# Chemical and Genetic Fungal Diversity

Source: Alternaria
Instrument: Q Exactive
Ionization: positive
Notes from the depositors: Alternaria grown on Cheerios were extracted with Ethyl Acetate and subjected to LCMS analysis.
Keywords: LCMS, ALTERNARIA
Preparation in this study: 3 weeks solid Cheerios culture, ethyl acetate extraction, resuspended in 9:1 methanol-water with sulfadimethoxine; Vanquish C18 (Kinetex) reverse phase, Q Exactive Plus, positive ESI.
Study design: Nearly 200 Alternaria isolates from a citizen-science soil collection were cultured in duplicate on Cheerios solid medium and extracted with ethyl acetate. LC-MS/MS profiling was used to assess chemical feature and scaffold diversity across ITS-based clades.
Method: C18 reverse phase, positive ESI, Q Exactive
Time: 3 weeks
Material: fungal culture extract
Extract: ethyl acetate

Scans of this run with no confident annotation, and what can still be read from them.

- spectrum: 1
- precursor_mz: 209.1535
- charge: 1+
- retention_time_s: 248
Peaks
'151.1115' '999' (C10H15O+ (loss of C3H6O)); '191.1427' '997' (C13H19O+ (loss of H2O)); '154.0496' '485'; '209.1525' '271' (C13H21O2+ (precursor)); '107.0854' '232' (C8H11+)
'151.0388' '204'; '149.0960' '179' (C10H13O+ (loss of C3H8O)); '121.1010' '174' (C9H13+ (loss of C4H8O2)); '109.1010' '154' (C8H13+); '167.0700' '153'
'150.0908' '145'; '95.0854' '128' (C7H11+); '191.0701' '126'; '135.0803' '116' (C9H11O+ (loss of C4H10O))
$$$$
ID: Ion C13H21O2+, likely [M+H]+ of C13H20O2; structure open.
Chance of each structure for C13H20O2 [M+H]+: 0.11 CC(=O)C=CC12OC1(C)CCCC2(C)C | 0.06 3,3,5-trimethyl-4-[(E)-3-oxobut-1-enyl]cyclohexan-1-one, CC(=O)C=CC1C(C)CC(=O)CC1(C)C | 0.83 not listed

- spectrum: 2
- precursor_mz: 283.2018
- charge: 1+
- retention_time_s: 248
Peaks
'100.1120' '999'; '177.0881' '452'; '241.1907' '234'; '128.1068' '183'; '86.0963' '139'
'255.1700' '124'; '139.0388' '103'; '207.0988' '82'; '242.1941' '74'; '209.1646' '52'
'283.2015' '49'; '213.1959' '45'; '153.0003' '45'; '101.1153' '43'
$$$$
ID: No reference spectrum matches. Formula: undetermined. Mass differences fit C2H4 to 255.1700, C2H2O to 241.1907. Small ions: 139.0388 C7H7O3+, 128.1068 C7H14NO+, 100.1120 C6H14N+, 86.0963 C5H12N+.

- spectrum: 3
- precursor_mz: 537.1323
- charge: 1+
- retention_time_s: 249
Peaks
'317.0801' '999'; '146.0268' '392' (C5H8NO2S+); '118.0319' '222' (C4H8NOS+); '375.0676' '143' (C22H15O4S+); '299.0696' '137'
'318.0836' '120'; '341.0801' '116'; '76.0392' '113' (C2H6NO2+); '76.0215' '105' (C2H6NS+); '289.0851' '54'
'221.0588' '43'; '287.0887' '39'; '273.1095' '38'; '315.0647' '31'
$$$$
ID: Tentative composition C27H25N2O8S+.

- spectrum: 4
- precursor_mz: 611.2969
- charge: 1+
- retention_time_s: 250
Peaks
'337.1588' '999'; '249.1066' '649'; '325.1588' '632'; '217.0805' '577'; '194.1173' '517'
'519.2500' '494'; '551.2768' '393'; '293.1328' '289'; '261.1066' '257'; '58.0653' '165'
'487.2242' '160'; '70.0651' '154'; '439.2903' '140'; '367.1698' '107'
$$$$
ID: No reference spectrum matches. Formula: undetermined. Mass differences fit C2H4O2 to 551.2768. Small ions: 70.0651 C4H8N+, 58.0653 C3H8N+.

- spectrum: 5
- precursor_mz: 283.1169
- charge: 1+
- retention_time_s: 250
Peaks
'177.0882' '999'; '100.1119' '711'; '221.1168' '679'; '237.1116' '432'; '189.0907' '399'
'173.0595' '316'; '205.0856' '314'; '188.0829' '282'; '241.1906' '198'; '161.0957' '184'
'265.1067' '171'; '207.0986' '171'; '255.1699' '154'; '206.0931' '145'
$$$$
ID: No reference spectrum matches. Formula: undetermined. Mass differences fit H2O to 265.1067, CH2O2 to 237.1116. Small ions: 100.1119 C6H14N+.

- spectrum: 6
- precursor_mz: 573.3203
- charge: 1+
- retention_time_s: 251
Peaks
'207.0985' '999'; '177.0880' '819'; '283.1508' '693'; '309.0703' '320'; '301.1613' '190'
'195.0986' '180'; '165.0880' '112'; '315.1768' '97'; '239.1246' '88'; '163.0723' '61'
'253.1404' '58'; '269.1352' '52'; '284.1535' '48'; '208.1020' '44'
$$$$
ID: Tentative composition C36H45O6+. This ion alone may not settle the call. Some main peaks are unassigned, so the spectrum may be mixed.

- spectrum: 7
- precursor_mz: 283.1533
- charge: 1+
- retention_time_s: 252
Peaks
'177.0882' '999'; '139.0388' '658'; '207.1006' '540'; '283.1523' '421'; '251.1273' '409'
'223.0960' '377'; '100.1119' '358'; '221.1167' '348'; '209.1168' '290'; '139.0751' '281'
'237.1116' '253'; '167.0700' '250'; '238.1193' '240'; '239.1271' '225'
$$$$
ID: Probably not a sample metabolite as such: calcium adduct ion, CaC9H27N2O5+.

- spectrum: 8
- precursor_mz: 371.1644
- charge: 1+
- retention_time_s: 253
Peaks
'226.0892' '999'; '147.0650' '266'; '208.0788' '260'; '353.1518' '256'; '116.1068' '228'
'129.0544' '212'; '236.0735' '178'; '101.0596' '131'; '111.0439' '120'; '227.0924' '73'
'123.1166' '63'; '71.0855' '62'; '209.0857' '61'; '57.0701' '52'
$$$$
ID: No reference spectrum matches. Formula: undetermined. Small ions: 147.0650 C6H11O4+, 129.0544 C6H9O3+, 123.1166 C9H15+, 116.1068 C6H14NO+, 111.0439 C6H7O2+, 101.0596 C5H9O2+, 71.0855 C5H11+, 57.0701 C4H9+.

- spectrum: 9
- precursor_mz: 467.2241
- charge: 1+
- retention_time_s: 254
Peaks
'165.0881' '999' (C8H14NaO2+); '195.0987' '621' (C9H16NaO3+); '435.1978' '367' (C21H32NaO8+ (loss of CH4O)); '241.1404' '88' (C11H22NaO4+); '436.2008' '56'
'177.0881' '43' (C9H14NaO2+); '151.0725' '41' (C7H12NaO2+); '100.1120' '37'; '166.0925' '34'; '391.1714' '33'
'359.1458' '30'; '271.1515' '29'; '196.1021' '25'; '212.1280' '22'
$$$$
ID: Ion C22H36NaO9+, likely [M+Na]+ of C22H36O9; structure open. This scan alone may not settle the call.

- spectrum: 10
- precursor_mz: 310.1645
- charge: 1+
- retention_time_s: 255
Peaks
'203.1064' '999' (C13H15O2+); '265.1067' '232' (C14H17O5+ (loss of C2H7N)); '139.0388' '228' (C7H7O3+); '247.0961' '120' (C14H15O4+ (loss of C2H9NO)); '204.1097' '71'
'105.0697' '49' (C8H9+); '177.0907' '34'; '135.0438' '27'; '83.0490' '27'; '219.1013' '20'
$$$$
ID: Ion C16H24NO5+, likely [M+NH4]+ of C16H20O5; structure open.

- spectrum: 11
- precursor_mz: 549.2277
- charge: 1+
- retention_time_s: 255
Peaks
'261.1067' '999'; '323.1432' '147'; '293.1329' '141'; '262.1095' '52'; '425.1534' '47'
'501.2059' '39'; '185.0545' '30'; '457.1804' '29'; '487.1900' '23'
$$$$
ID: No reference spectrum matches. Formula: undetermined.

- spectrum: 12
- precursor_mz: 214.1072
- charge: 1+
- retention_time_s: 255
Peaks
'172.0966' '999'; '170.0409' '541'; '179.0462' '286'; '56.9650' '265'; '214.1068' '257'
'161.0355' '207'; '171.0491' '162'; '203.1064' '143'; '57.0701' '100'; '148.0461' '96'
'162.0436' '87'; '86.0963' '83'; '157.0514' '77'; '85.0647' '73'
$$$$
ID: Ion C10H16NO4+, likely [M+H]+ of C10H15NO4; structure open. Some main peaks are unassigned, so the spectrum may be mixed.

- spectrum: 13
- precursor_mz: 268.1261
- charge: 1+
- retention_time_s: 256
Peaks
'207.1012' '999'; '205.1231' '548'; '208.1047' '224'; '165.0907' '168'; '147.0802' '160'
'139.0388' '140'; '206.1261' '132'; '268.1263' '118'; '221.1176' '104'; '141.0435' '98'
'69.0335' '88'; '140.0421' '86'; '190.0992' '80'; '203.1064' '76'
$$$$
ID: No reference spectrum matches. Formula: undetermined. Small ions: 69.0335 C4H5O+.

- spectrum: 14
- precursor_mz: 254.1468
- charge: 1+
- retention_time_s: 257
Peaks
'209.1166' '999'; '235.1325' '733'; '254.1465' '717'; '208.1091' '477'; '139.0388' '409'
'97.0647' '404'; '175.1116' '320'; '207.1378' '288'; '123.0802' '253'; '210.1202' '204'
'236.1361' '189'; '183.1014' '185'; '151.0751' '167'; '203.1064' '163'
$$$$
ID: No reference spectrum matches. Formula: undetermined. Small ions: 97.0647 C6H9O+.

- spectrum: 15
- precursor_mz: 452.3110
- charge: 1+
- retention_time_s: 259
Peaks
'100.1119' '999' (C6H14N+); '212.1278' '541' (C11H18NO3+); '184.1330' '430' (C10H18NO2+); '70.0651' '240' (C4H8N+); '452.3127' '122' (C24H42N3O5+ (precursor))
'213.1311' '41'; '101.1153' '40'; '325.2117' '35'; '185.1364' '30'; '69.0698' '24'
'297.2167' '22'; '93.0698' '22'
$$$$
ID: Ion C24H42N3O5+, likely [M+H]+ of C24H41N3O5; structure open. Class: Peptidomimetics.

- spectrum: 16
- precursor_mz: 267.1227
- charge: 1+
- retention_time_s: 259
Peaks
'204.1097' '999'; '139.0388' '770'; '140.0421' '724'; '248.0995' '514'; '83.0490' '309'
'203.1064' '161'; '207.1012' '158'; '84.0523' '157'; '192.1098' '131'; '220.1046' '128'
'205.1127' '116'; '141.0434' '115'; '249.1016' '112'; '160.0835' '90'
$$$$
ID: Tentative composition C14H19O5+. This scan alone may not settle the call. Some main peaks are unassigned, so the spectrum may be mixed.

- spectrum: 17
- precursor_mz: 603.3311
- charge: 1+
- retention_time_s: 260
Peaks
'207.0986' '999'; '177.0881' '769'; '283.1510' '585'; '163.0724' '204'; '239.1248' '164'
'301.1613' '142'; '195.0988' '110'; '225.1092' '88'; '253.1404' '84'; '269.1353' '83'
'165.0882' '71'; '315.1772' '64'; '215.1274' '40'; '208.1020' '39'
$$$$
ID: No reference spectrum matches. Formula: undetermined.

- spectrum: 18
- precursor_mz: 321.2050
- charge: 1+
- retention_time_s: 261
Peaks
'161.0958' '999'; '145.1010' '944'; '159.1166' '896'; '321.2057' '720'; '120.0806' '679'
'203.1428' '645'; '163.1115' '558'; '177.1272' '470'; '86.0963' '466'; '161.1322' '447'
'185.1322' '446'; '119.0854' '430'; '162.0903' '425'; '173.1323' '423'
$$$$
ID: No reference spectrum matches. Formula: undetermined. Small ions: 173.1323 C13H17+, 163.1115 C11H15O+, 161.1322 C12H17+, 159.1166 C12H15+, 145.1010 C11H13+, 120.0806 C8H10N+, 119.0854 C9H11+, 86.0963 C5H12N+.

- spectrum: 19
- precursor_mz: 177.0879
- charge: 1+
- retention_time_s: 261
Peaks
'177.0880' '999' (C7H9N6+ (precursor)); '69.0447' '207' (C3H5N2+); '96.0555' '141' (C4H6N3+ (loss of C3H3N3)); '123.0663' '39' (C5H7N4+ (loss of C2H2N2)); '148.0615' '36' (C6H6N5+ (loss of CH3N))
'82.0399' '23' (C3H4N3+ (loss of C4H5N3)); '150.0776' '21' (C6H8N5+ (loss of HCN)); '55.0293' '18' (C2H3N2+); '136.0617' '17' (C5H6N5+ (loss of C2H3N)); '131.0490' '15'
'94.0398' '15' (C4H4N3+ (loss of C3H5N3)); '121.0644' '15'; '103.0542' '15'; '149.0599' '15'
$$$$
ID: Ion C7H9N6+, likely [M+H]+ of C7H8N6; structure open.

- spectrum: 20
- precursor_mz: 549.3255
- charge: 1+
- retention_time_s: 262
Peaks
'549.3252' '999' (C26H46N4NaO7+ (precursor)); '351.1882' '702'; '446.2614' '581' (C22H37N3NaO5+); '460.2773' '292' (C23H39N3NaO5+ (loss of C3H7NO2)); '464.2720' '222' (C22H39N3NaO6+ (loss of C4H7NO))
'86.0963' '148' (C5H12N+); '362.2043' '139' (C17H29N3NaO4+); '252.1200' '132' (C11H19NNaO4+); '365.2037' '106'; '251.1361' '103' (C11H20N2NaO3+)
'212.1277' '101' (C11H18NO3+); '402.2719' '95' (C21H37N3NaO3+); '447.2647' '81'; '416.2874' '76' (C22H39N3NaO3+)
$$$$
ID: Tentative composition C26H46N4NaO7+.

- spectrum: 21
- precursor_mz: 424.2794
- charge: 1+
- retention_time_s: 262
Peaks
'86.0963' '999' (C5H12N+); '212.1278' '584' (C11H18NO3+); '184.1329' '410' (C10H18NO2+); '70.0651' '230' (C4H8N+); '424.2805' '134' (C22H38N3O5+ (precursor))
'311.1964' '44' (C16H27N2O4+); '213.1310' '39'; '87.0996' '29'; '185.1365' '26'; '407.2571' '26'
'283.2014' '23'
$$$$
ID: Ion C22H38N3O5+, likely [M+H]+ of C22H37N3O5; structure open.

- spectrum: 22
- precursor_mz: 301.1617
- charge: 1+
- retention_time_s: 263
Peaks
'177.0880' '999'; '163.0723' '936' (C6H7N6+); '207.0985' '601' (C8H11N6O+ (loss of C3H10O3)); '239.1246' '132' (C9H15N6O2+ (loss of C2H6O2)); '269.1350' '61' (C10H17N6O3+ (loss of CH4O))
'178.0921' '38'; '225.1093' '35'; '208.1019' '30'; '164.0769' '28'
$$$$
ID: Ion C11H21N6O4+, likely [M+H]+ of C11H20N6O4; structure open.
Chance of each structure: 0.18 COCNc1nc(N(CO)COC)nc(N(CO)COC)n1 as [M+H-H2O]+ | 0.07 COCNc1nc(NC(C)=O)nc(N(COC)COC)n1 as [M+H]+ | 0.06 COCN(CO)c1nc(NCO)nc(N(COC)COC)n1 as [M+H-H2O]+ | 0.04 COCNc1nc(N(C)COC)nc(N(C=O)COC)n1 as [M+H]+ | 0.65 not listed

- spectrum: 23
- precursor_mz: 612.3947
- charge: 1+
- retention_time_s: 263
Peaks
'86.0963' '999' (C5H12N+); '212.1278' '689' (C11H18NO3+); '438.2953' '659' (C23H40N3O5+); '184.1329' '292' (C10H18NO2+); '70.0651' '111' (C4H8N+)
'439.2983' '87'; '523.3474' '72' (C27H47N4O6+ (loss of C3H7NO2)); '325.2117' '65' (C17H29N2O4+); '100.1120' '50' (C6H14N+); '297.2170' '40' (C16H29N2O3+)
'213.1313' '37'; '175.1076' '27'; '168.1014' '25'; '210.1485' '24'
$$$$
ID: Ion C30H54N5O8+, likely [M+H]+ of C30H53N5O8; structure open.

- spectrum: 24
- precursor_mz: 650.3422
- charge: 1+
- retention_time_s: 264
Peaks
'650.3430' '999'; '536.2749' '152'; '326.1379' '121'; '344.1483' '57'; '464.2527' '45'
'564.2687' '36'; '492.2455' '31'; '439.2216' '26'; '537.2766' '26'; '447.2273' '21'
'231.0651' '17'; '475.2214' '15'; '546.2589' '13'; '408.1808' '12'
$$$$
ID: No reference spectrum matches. Formula candidates: C36H48N3O8+ (score 0.08, explains 92%).

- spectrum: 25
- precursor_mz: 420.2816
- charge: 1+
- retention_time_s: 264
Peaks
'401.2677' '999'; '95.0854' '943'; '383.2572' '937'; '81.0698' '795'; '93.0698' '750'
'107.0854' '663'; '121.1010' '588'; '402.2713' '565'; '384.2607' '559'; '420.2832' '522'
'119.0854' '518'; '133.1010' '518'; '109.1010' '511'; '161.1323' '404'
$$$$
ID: Tentative composition C25H39O5+. The selected precursor is its M+1 isotope peak.

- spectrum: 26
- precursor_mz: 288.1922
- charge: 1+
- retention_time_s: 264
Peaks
'86.0963' '999' (C5H12N+); '175.1075' '594' (C7H15N2O3+); '114.0549' '418' (C5H8NO2+); '113.0595' '201' (C6H9O2+); '58.0653' '169' (C3H8N+)
'149.0959' '151' (C10H13O+); '107.0854' '150' (C8H11+); '163.0724' '132'; '86.0599' '131' (C4H8NO+); '201.0544' '109'
'275.0547' '102'; '121.1010' '85' (C9H13+); '288.1913' '82' (C13H26N3O4+ (precursor)); '131.0854' '73' (C10H11+)
$$$$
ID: Tentative composition C13H26N3O4+. Class: Carboxylic acids and derivatives.

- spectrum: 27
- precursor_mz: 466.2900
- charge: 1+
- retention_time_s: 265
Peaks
'100.1120' '999' (C6H14N+); '208.0966' '328' (C11H14NO3+); '180.1016' '256' (C10H14NO2+); '293.1855' '206' (C16H25N2O3+); '466.2914' '155' (C24H40N3O6+ (precursor))
'198.1123' '103' (C10H16NO3+); '321.1801' '91' (C17H25N2O4+); '70.0651' '90' (C4H8N+); '226.1069' '70' (C11H16NO4+); '448.2751' '38'
'165.0882' '34'; '101.1153' '28'; '69.0699' '26'; '85.0648' '26'
$$$$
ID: Tentative composition C24H40N3O6+.

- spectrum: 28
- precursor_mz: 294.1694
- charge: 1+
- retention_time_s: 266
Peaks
'249.1118' '999' (C14H17O4+ (loss of C2H7N)); '139.0389' '451' (C7H7O3+); '205.1221' '262' (C13H17O2+ (loss of C3H7NO2)); '275.2002' '210'; '258.0840' '201'
'221.1167' '167' (C13H17O3+ (loss of C3H7NO)); '231.1015' '166' (C14H15O3+ (loss of C2H9NO)); '95.0855' '153' (C7H11+); '81.0698' '147' (C6H9+); '107.0854' '136' (C8H11+)
'121.0282' '131' (C7H5O2+); '109.1011' '130' (C8H13+); '145.1011' '129' (C11H13+); '83.0490' '119' (C5H7O+)
$$$$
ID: Tentative composition C16H24NO4+.

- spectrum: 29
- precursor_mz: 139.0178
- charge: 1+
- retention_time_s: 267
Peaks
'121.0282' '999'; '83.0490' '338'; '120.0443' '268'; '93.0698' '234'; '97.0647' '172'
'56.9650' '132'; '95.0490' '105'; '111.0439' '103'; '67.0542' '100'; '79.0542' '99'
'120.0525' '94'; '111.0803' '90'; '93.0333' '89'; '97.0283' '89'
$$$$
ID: Probably not a sample metabolite as such: calcium adduct ion, CaC4H7N2O+. This scan alone may not settle the call.
